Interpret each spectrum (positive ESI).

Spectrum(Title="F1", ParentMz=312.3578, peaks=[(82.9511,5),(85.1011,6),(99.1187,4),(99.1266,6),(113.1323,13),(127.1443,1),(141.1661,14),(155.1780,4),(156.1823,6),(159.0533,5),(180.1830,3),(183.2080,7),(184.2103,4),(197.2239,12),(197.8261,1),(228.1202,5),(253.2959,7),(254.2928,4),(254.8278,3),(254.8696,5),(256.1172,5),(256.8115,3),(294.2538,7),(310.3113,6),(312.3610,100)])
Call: By mass alone: 155.1780 C11H23+, 85.1011 C6H13+. Retention time: 8.6 min.

Spectrum(Title="F2", ParentMz=247.1632, peaks=[(107.0587,6,"C6H7N2+ (loss of C6H12N4)"),(124.0866,100,"C6H10N3+ (loss of C6H9N3)"),(125.0851,18),(148.0836,7),(152.8728,5),(161.1039,5),(164.0984,5),(181.0357,4),(190.9987,5),(206.1149,6),(206.1383,16,"C10H16N5+ (loss of C2H3N)"),(206.1664,6),(226.8879,4),(247.1652,71,"precursor")])
Call: Composition C12H19N6+; not identified further. A better scan would help confirm this. Confidence 0.95. Retention time: 10.0 min.

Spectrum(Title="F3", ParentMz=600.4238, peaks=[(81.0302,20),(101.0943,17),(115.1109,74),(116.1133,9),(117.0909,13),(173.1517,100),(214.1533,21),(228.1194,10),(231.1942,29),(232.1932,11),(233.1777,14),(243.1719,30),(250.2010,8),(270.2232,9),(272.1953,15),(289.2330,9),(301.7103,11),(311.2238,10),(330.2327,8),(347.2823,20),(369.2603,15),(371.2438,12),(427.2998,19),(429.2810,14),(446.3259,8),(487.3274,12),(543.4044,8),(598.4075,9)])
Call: Unassigned. Retention time: 8.9 min.

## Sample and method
Acquired on: maXis
Preparation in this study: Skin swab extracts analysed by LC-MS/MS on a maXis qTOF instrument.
Run details: run type: pooled QC
Title: skin swabs
